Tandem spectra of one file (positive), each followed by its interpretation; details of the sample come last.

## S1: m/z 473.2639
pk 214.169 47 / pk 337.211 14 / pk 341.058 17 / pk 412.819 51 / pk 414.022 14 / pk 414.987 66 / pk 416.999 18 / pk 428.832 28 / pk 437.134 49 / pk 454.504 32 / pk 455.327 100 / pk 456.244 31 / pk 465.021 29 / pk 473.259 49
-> Tentative composition C26H37N2O6+. This scan alone may not settle the call. Much of the strong signal is not assigned to this ion. RT = 5.4 min

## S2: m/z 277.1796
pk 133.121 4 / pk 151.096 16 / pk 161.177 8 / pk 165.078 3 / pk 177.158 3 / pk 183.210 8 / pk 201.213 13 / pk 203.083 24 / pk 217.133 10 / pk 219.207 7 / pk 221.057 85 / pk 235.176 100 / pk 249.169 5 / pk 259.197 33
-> Ion formula C17H25O3+; adduct and structure open. This scan alone may not settle the call. Much of the strong signal is not assigned to this ion. RT = 5.4 min

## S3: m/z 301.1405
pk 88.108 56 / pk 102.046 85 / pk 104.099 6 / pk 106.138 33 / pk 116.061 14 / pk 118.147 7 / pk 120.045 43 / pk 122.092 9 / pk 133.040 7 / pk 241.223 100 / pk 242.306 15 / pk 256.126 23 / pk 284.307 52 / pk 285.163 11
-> Tentative composition C16H22NaO4+. This scan alone may not settle the call. RT = 5.5 min

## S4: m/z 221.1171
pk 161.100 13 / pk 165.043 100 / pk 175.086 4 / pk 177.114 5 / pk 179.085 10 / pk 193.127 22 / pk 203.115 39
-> Ion formula C13H17O3+; adduct and structure open. This scan alone may not settle the call. Much of the strong signal is not assigned to this ion. RT = 5.5 min

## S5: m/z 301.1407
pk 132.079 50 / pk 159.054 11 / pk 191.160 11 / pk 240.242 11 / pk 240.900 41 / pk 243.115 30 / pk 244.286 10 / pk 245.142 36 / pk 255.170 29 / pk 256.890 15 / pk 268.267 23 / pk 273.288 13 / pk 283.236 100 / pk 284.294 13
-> Tentative composition C16H22NaO4+. This scan alone may not settle the call. RT = 5.5 min

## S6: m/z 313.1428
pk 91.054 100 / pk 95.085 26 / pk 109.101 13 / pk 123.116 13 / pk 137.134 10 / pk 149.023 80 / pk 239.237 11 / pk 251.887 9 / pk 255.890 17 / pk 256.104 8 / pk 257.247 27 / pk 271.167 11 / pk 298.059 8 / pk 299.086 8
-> Tentatively Benzyl butyl phthalate, CCCCOC(=O)c1ccccc1C(=O)OCc1ccccc1 or a related isomer (C19H20O4, [M+H]+). Likely class: Benzene and substituted derivatives. Estimated probability 0.51. RT = 5.6 min.
Annotated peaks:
- 91.054 C7H7+
- 95.085 C7H11+
- 109.101 C8H13+
- 123.116 C9H15+
- 149.023 C8H5O3+
Structure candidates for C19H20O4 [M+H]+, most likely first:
- Benzyl butyl phthalate, CCCCOC(=O)c1ccccc1C(=O)OCc1ccccc1, p=51%
- other, p=49%

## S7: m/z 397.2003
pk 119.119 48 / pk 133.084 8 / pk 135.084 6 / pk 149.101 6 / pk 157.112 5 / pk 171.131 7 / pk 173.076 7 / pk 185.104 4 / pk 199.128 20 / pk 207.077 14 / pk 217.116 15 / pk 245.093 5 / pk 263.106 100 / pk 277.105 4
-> Tentative composition C24H29O5+. Estimated probability 0.54. RT = 5.8 min.
Annotated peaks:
- 263.106 C18H15O2+

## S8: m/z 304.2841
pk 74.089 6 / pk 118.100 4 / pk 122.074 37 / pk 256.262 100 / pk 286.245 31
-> Tentative composition C17H38NO3+. This scan alone may not settle the call. RT = 5.8 min

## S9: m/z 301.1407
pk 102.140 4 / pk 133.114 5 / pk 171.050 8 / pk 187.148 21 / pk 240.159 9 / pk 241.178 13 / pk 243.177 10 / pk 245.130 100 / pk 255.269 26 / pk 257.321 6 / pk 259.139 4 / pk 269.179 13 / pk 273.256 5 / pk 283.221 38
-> Tentative composition C16H22NaO4+. This scan alone may not settle the call. RT = 5.8 min

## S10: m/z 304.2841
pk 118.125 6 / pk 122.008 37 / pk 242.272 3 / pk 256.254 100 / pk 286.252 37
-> Tentative composition C17H38NO3+. This scan alone may not settle the call. Much of the strong signal is not assigned to this ion. RT = 6.0 min

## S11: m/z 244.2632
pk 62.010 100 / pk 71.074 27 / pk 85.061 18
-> Tentative composition C15H34NO+. Much of the strong signal is not assigned to this ion. RT = 6.0 min

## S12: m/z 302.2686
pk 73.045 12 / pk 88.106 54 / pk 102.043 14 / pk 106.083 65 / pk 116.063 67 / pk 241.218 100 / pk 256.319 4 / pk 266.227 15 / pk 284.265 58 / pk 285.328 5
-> Ion formula C17H36NO3+; adduct and structure open. This scan alone may not settle the call. RT = 6.1 min

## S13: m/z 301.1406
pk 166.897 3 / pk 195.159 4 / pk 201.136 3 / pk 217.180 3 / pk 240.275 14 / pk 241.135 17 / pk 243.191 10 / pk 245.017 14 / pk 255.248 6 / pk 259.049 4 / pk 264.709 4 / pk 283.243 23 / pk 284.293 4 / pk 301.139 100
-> Tentative composition C16H22NaO4+. This scan alone may not settle the call. RT = 6.1 min

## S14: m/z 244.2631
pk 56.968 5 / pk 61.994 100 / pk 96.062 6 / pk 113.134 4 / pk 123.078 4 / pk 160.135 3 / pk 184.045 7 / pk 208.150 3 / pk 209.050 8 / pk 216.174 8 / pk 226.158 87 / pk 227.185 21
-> Tentative composition C15H34NO+. This scan alone may not settle the call. Much of the strong signal is not assigned to this ion. RT = 6.2 min

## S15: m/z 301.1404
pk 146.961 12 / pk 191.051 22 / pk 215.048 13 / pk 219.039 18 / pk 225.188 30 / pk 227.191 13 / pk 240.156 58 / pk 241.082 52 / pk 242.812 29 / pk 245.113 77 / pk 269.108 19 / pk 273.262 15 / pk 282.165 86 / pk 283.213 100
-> Tentative composition C16H22NaO4+. Another ion of the same compound would help confirm this. RT = 6.3 min

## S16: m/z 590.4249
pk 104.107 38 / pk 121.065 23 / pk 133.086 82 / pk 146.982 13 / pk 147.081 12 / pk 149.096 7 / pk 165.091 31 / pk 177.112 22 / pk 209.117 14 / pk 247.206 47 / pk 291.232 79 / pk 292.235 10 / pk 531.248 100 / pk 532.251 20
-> Ion formula C31H60NO9+; adduct and structure open. Likely class: Phenol ethers. Estimated probability 0.98. RT = 6.4 min.
Annotated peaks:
- 121.065 C8H9O+
- 147.081 C10H11O+
- 149.096 C10H13O+
- 165.091 C10H13O2+
- 209.117 C12H17O3+
- 247.206 C17H27O+
- 291.232 C19H31O2+

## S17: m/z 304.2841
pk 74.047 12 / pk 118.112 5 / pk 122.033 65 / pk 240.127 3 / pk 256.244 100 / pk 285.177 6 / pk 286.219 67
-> Tentative composition C17H38NO3+. This scan alone may not settle the call. Much of the strong signal is not assigned to this ion. RT = 6.5 min

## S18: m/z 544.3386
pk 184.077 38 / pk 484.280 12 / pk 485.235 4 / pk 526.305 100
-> Tentative composition C28H51NO7P+. This scan alone may not settle the call. Estimated probability 0.86. RT = 6.5 min.
Annotated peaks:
- 484.280 C25H43NO6P+ (C3H8O lost)
- 526.305 C28H47O7P+•

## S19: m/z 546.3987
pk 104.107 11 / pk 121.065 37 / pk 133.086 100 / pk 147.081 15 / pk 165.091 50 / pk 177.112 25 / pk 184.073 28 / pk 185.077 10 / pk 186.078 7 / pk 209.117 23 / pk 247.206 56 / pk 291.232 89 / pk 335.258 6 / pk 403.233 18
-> Tentatively CCCCCCCCCc1ccc(OCCOCCOCCOCCOCCOCCOCCO)cc1 or a related isomer (C29H52O8, [M+NH4]+). Estimated probability 0.51. RT = 6.5 min.
Annotated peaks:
- 121.065 C8H9O+
- 147.081 C10H11O+
- 165.091 C10H13O2+
- 184.073 C9H12O4+•
- 209.117 C12H17O3+
- 247.206 C17H27O+
- 291.232 C19H31O2+
- 403.233 C20H35O8+
Structure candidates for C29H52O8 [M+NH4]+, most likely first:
- CCCCCCCCCc1ccc(OCCOCCOCCOCCOCCOCCOCCO)cc1, p=21%
- CCCCCCC(C)(C)c1ccc(OCCOCCOCCOCCOCCOCCOCCO)cc1, p=17%
- other, p=62%

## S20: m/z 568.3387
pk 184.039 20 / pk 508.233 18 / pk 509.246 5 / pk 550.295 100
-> Ion formula C30H51NO7P+; adduct and structure open. This scan alone may not settle the call. Much of the strong signal is not assigned to this ion. RT = 6.6 min

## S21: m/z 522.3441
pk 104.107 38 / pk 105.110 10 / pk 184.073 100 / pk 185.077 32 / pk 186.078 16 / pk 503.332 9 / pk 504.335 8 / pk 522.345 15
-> A weak lead: LPC 18:2, C26H50NO7P, [M+H]+. The selected precursor is its M+2 isotope peak. Estimated probability 0.64. RT = 6.7 min

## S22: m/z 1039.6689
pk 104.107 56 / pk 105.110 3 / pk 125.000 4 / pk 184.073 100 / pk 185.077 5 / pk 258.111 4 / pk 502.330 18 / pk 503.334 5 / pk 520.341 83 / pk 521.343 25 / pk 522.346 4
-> Tentative composition C52H101N2O14P2+. Likely class: Glycerophospholipids. Estimated probability 0.84. RT = 6.7 min.
Annotated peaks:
- 104.107 C5H14NO+
- 184.073 C5H15NO4P+

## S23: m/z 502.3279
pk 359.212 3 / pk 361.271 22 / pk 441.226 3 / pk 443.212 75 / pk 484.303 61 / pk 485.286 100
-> Tentative composition C26H49NO6P+. This scan alone may not settle the call. RT = 6.8 min

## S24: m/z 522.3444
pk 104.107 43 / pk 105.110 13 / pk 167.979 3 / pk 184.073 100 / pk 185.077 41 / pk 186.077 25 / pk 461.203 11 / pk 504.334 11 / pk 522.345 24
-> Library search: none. Formula: undetermined. Neutral losses: H2O to 504.334. Small ions: 104.107 C5H14NO+. Possible markers: 104.107 (choline). RT = 6.9 min

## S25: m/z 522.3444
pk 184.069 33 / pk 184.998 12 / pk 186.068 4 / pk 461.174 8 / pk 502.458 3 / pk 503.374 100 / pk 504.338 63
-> Tentative composition C26H51NO7P+. The selected precursor is its M+2 isotope peak. RT = 6.9 min

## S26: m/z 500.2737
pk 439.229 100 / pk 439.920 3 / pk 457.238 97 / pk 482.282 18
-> Ion formula C23H44NNaO7P+; adduct and structure open. This scan alone may not settle the call. Much of the strong signal is not assigned to this ion. RT = 7.0 min

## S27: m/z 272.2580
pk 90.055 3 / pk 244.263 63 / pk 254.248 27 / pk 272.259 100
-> Ion C16H34NO2+, likely [M+H]+ of C16H33NO2; structure open. Estimated probability 0.84. RT = 7.0 min.
Annotated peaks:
- 90.055 C3H8NO2+
- 244.263 C15H34NO+ (CO lost)
- 254.248 C16H32NO+ (H2O lost)
- 272.259 C16H34NO2+ precursor

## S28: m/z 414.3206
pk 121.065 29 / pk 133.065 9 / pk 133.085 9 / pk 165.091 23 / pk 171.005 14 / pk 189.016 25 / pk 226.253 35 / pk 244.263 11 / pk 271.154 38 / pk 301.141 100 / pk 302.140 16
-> Ion formula C23H44NO5+; adduct and structure open. This scan alone may not settle the call. RT = 7.1 min

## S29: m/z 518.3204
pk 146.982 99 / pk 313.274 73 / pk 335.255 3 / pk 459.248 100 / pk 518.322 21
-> A weak lead: LPC 16:0, C24H50NO7P, [M+Na]+. Estimated probability 0.64. RT = 7.1 min.
Annotated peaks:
- 146.982 C2H5NaO4P+
- 313.274 C19H37O3+
- 459.248 C21H41NaO7P+ (C3H9N lost)
- 518.322 C24H50NNaO7P+ precursor

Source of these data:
Organism or sample type: Homo sapiens
Sample: method: LC-MS positive mode, Orbitrap Velos, CSH column; material: plasma; extract: modified Folch chloroform/methanol
Data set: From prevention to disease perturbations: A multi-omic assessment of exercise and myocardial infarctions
